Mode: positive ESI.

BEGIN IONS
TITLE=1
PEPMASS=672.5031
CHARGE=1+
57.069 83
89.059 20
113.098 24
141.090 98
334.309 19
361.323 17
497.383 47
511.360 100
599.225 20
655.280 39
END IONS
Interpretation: Formula candidates: C37H70NO9+, score 0.28. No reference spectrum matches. Eluted at 1013 s.

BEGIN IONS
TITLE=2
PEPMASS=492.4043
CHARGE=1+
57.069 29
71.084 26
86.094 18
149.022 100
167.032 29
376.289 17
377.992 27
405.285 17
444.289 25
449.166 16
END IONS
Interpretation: Best ion formula, uncertain: C30H54NO4+. Some main peaks are unassigned, so the spectrum may be mixed. Eluted at 1015 s.

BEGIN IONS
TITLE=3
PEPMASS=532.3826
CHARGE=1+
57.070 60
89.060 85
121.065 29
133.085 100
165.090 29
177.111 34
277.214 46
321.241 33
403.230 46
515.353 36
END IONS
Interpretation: Neutral losses: NH3 to 515.353. [M+NH4]+ of C28H50O8, probably CC(C)(C)CC(C)(C)c1ccc(OCCOCCOCCOCCOCCOCCOCCO)cc1. Class: Benzene and substituted derivatives. Eluted at 993 s.
Possible structures for C28H50O8 [M+NH4]+ (probability): CC(C)(C)CC(C)(C)c1ccc(OCCOCCOCCOCCOCCOCCOCCO)cc1, p=0.78 | not listed, p=0.22

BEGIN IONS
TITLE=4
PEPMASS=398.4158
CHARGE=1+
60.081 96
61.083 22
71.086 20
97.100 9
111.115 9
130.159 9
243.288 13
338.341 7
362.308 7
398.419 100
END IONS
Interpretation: Best ion formula, uncertain: C25H53N2O+. What was isolated is the M+1 isotope of that ion. Eluted at 1016 s.

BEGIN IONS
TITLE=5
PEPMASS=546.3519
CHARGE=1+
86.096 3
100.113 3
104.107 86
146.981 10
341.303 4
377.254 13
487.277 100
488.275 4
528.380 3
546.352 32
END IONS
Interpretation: Neutral losses: C3H9N to 487.277. Tentatively the lipid LPC 18:0 (C26H54NO7P, [M+Na]+). Eluted at 1014 s.

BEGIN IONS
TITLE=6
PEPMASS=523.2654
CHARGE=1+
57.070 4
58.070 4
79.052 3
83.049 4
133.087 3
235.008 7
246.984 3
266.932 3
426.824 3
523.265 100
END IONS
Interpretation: No formula scored well. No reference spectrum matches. Eluted at 985 s.

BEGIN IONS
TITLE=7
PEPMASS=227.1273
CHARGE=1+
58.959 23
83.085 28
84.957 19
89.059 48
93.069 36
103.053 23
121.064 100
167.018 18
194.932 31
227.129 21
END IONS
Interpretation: Likely formula C12H18O4 ([M+H]+, ion C12H19O4+). Eluted at 988 s.
Possible structures for C12H18O4 [M+H]+ (probability): 2-[2-(2-phenoxyethoxy)ethoxy]ethanol, OCCOCCOCCOc1ccccc1, p=0.14 | not listed, p=0.86

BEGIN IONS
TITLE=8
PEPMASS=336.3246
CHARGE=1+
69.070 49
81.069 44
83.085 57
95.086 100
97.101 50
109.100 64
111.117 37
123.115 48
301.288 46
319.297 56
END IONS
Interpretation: Neutral losses: NH3 to 319.297, H2O + NH3 to 301.288. Tentatively the lipid FA 22:2 amide (C22H41NO, [M+H]+). Eluted at 1005 s.

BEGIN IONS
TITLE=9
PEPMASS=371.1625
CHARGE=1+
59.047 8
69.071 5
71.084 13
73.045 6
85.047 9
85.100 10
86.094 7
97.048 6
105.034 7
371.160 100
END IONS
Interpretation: No formula scored well. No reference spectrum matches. Eluted at 1018 s.

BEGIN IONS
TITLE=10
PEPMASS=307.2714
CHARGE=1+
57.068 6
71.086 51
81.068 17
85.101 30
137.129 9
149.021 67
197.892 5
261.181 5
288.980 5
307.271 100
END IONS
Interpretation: The ion is C17H36N2NaO+. This ion alone may not settle the call. Eluted at 1019 s.

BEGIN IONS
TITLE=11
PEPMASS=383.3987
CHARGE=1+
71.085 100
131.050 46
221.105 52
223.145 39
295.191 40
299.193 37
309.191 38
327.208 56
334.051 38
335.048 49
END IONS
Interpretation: No formula scored well. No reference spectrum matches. Eluted at 1010 s.

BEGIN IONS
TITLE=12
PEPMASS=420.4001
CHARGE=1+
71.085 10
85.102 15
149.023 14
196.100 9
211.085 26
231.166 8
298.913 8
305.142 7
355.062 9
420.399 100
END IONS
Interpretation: No formula scored well. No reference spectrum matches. Eluted at 999 s.

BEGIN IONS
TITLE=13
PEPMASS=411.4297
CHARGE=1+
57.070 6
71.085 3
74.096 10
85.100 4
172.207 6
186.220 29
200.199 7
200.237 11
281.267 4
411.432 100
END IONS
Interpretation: Best ion formula, uncertain: C26H55N2O+. Eluted at 1018 s.
Possible structures for C26H54N2O [M+H]+ (probability): pentacosylurea, CCCCCCCCCCCCCCCCCCCCCCCCCNC(N)=O, p=0.14 | 23-methyltetracosylurea, CC(C)CCCCCCCCCCCCCCCCCCCCCCNC(N)=O, p=0.07 | not listed, p=0.79

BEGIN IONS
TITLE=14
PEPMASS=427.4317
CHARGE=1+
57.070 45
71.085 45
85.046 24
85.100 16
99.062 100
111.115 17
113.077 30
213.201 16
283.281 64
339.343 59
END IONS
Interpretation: No formula scored well. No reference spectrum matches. Eluted at 1000 s.

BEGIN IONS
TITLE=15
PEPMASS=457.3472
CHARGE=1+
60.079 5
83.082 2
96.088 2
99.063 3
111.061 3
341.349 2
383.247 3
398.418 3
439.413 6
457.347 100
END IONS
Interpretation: Best ion formula, uncertain: C24H50NaO6+. This ion alone may not settle the call. Eluted at 997 s.

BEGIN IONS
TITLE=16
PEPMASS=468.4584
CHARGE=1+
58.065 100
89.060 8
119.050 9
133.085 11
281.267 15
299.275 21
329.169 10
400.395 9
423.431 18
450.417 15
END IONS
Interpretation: Formula candidates: C33H58N+, score 0.25. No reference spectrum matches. Eluted at 1011 s.

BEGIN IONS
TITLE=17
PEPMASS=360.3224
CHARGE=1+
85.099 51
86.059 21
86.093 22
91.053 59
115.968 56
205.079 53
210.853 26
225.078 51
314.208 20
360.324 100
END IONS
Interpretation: Best ion formula, uncertain: C22H43NNaO+. This ion alone may not settle the call. Some main peaks are unassigned, so the spectrum may be mixed. Eluted at 1006 s.

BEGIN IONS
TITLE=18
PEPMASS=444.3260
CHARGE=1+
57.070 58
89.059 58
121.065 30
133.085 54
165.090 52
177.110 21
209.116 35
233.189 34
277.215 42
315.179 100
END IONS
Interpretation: [M+NH4]+ of C24H42O6, probably CC(C)(C)CC(C)(C)c1ccc(OCCOCCOCCOCCOCCO)cc1. Class: Benzene and substituted derivatives. Eluted at 990 s.
Possible structures for C24H42O6 [M+NH4]+ (probability): CC(C)(C)CC(C)(C)c1ccc(OCCOCCOCCOCCOCCO)cc1, p=0.76 | not listed, p=0.24

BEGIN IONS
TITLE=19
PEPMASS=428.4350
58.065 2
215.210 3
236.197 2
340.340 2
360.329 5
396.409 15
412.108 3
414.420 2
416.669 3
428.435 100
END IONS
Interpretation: Neutral losses: CH4O to 396.409. No formula scored well. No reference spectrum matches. Eluted at 1006 s.

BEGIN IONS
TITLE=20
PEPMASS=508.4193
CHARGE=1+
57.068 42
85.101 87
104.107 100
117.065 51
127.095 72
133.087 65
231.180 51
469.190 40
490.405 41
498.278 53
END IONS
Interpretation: No formula scored well. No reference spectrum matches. Eluted at 1004 s.

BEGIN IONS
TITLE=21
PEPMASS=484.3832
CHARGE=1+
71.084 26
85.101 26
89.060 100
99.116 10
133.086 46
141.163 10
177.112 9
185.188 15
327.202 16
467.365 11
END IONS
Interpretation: Tentatively CCCCCCCCCCOCCOCCOCCOCCOCCOCCOCCO or a related isomer (C24H50O8, [M+NH4]+). Class: Organooxygen compounds. Eluted at 994 s.
Possible structures for C24H50O8 [M+NH4]+ (probability): CCCCCCCCCCOCCOCCOCCOCCOCCOCCOCCO, p=0.64 | not listed, p=0.36

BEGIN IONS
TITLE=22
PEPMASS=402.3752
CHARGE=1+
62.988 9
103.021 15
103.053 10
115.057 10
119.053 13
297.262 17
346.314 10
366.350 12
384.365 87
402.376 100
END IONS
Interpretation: Neutral losses: H2O to 384.365, C4H8 to 346.314. No formula scored well. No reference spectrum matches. Eluted at 1008 s.

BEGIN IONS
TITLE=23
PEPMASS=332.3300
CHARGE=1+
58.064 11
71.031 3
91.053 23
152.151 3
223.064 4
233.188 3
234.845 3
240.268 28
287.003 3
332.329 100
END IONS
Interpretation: Tentatively Benzyl-dimethyl-tetradecylammonium, CCCCCCCCCCCCCC[N+](C)(C)Cc1ccccc1 or a related isomer (C23H42N, [M]+). Class: Benzene and substituted derivatives. Eluted at 1015 s.
Possible structures for C23H42N [M]+ (probability): Benzyl-dimethyl-tetradecylammonium, CCCCCCCCCCCCCC[N+](C)(C)Cc1ccccc1, p=0.58 | not listed, p=0.42

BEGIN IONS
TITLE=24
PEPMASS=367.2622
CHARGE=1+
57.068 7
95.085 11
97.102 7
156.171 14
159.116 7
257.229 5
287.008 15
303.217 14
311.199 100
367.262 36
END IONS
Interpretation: Neutral losses: C4H8 to 311.199. Best ion formula, uncertain: C25H35O2+. Eluted at 985 s.

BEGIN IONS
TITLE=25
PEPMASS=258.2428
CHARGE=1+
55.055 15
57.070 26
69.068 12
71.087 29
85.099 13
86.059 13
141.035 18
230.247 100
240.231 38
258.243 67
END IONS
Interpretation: Neutral losses: H2O to 240.231. Likely formula C15H31NO2 ([M+H]+, ion C15H32NO2+). A better scan would help confirm this. Eluted at 991 s.

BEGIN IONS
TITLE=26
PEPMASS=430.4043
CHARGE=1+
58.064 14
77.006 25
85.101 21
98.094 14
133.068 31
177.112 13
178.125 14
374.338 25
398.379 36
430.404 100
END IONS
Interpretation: Neutral losses: CH4O to 398.379. Best ion formula, uncertain: C29H52NO+. Eluted at 990 s.

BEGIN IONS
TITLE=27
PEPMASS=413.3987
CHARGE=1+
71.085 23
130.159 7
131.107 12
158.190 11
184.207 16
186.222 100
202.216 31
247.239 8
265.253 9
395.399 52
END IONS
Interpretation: No formula scored well. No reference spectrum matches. Eluted at 1016 s.

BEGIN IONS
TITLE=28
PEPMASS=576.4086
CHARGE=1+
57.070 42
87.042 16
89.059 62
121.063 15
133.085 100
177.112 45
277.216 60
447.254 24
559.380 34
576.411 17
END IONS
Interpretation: Neutral losses: NH3 to 559.380. [M+NH4]+ of C30H54O9; best candidate, uncertain: Anapoe-X-114, CC(C)(C)CC(C)(C)c1ccc(OCCOCCOCCOCCOCCOCCOCCOCCO)cc1. Eluted at 995 s.
Possible structures for C30H54O9 [M+NH4]+ (probability): Anapoe-X-114, CC(C)(C)CC(C)(C)c1ccc(OCCOCCOCCOCCOCCOCCOCCOCCO)cc1, p=0.52 | CCCCCCCCc1ccc(OCCOCCOCCOCCOCCOCCOCCOCCO)cc1, p=0.11 | not listed, p=0.37

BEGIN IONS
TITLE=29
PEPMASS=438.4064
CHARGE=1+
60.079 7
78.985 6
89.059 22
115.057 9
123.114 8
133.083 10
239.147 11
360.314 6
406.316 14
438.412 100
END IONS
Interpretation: No formula scored well. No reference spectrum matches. Eluted at 1009 s.

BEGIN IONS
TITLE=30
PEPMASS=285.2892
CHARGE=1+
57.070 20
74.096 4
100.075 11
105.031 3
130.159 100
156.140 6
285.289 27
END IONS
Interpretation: [M+H]+ of C17H36N2O, probably 1,1,3,3-Tetrabutylurea, CCCCN(CCCC)C(O)=[N+](CCCC)CCCC. Eluted at 1018 s.
Possible structures for C17H37N2O [M+H]+ (probability): 1,1,3,3-Tetrabutylurea, CCCCN(CCCC)C(O)=[N+](CCCC)CCCC, p=0.72 | not listed, p=0.28

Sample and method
Species: Mus musculus
Instrument: 6545 Q-TOF LC/MS
Study design: Bronchoalveolar lavage fluid from mice with or without induced acute respiratory distress syndrome (ARDS) was profiled by untargeted LC-MS/MS. ARDS mice received sham, LPS, or engineered extracellular vesicles (IL4 or IL10) treatments, compared with healthy controls.
Material: bronchoalveolar lavage fluid
Health: ARDS
Extract: chloroform-methanol-water (1:3:1)
Latitude and longitude as deposited: 40.00 N, 83.02 W
Treatment: ARDS, engineered EVs (IL10)
Project: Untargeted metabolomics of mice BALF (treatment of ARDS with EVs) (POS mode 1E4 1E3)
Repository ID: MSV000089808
